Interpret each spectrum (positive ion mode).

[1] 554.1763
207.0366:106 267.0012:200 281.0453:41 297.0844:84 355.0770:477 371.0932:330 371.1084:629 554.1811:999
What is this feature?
Likely siloxane background ion. Confidence 0.95. Observed at 3.0 min.

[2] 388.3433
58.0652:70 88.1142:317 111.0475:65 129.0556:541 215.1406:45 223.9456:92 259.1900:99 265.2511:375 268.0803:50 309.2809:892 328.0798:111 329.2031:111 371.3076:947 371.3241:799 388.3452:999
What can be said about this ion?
Tentative composition C22H46NO4+. Observed at 3.5 min.

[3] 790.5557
184.0728:155[C5H15NO4P+] 730.4146:11 772.5461:244[C42H79NO9P+ loss of H2O] 790.5549:999[C42H81NO10P+ (precursor)]
Annotation?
Tentative composition C42H81NO10P+. Class: Glycerophospholipids. Confidence 0.50. Observed at 3.4 min.

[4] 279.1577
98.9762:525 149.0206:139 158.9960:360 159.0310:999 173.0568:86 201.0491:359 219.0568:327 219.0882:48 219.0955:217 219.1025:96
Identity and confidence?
Reads as calcium adduct ion (CaC10H27N2O4+). Confidence 0.73. Observed at 3.5 min.

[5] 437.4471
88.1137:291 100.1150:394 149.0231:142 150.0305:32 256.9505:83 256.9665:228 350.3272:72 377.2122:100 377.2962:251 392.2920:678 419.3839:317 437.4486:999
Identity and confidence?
Tentative composition C28H57N2O+. This scan alone may not settle the call. Observed at 4.4 min.

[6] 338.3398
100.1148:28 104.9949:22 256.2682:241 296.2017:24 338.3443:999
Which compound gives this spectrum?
Tentative composition C22H44NO+. Observed at 4.2 min.

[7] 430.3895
100.1149:58 102.1289:44[C6H16N+] 174.1483:120[C9H20NO2+] 430.3914:999[C25H52NO4+ (precursor)]
What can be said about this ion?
Tentative composition C25H52NO4+. Confidence 0.64. Observed at 4.1 min.

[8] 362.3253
95.0905:83 179.1739:52 253.2500:291 283.2603:330 327.2888:999[C20H39O3+ loss of H2O + NH3] 345.3015:807[C20H41O4+ loss of NH3] 362.3257:233[C20H44NO4+ (precursor)]
What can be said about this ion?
Probably MG 17:0, C20H40O4, as [M+NH4]+. Confidence 0.80. Observed at 3.1 min.

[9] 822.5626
184.0716:213 804.5497:886[C46H79NO8P+ loss of H2O] 822.5601:999[C46H81NO9P+ (precursor)]
What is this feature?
Probably PC 38:6;O, C46H80NO9P, as [M+H]+. Confidence 0.83. Observed at 4.4 min.

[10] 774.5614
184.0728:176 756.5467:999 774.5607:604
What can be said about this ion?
Tentative composition C42H81NO9P+. This scan alone may not settle the call. Observed at 4.4 min.

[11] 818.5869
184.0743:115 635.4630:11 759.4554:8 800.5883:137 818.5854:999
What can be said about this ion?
Tentative composition C44H85NO10P+. This scan alone may not settle the call. Observed at 4.3 min.

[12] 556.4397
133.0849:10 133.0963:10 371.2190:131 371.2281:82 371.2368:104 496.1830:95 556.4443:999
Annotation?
Tentative composition C28H62NO9+. Observed at 3.1 min.

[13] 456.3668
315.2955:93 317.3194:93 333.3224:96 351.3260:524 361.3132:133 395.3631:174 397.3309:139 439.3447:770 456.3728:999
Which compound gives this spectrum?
Formula candidates: C26H50NO5+, score 0.68. Assuming C26H50NO5+: main product ions: 439.3447 C26H47O5+, 397.3309 C24H45O4+, 351.3260 C23H43O2+, 317.3194 C23H41+. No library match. Observed at 3.9 min.

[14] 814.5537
184.0726:119[C5H15NO4P+] 674.4352:16[C35H65NO9P+] 752.4009:8 754.2914:9 778.5453:14 778.5714:8 796.5504:184[C44H79NO9P+ loss of H2O] 814.5572:999[C44H81NO10P+ (precursor)]
Which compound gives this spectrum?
Tentative composition C44H81NO10P+. Class: Glycerophospholipids. Confidence 0.83. Observed at 3.8 min.

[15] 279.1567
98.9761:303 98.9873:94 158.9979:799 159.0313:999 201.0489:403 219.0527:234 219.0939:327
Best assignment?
Reads as calcium adduct ion (CaC10H27N2O4+). Confidence 0.73. Observed at 3.0 min.

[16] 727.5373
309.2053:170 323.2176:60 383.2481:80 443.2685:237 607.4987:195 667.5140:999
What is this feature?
Formula candidates: C40H76N2O7P+, score 0.25. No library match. Observed at 3.2 min.

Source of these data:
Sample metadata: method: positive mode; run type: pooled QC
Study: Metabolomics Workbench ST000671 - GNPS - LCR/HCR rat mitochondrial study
Keywords: Metabolomics Workbench, ST000671, MS analysis
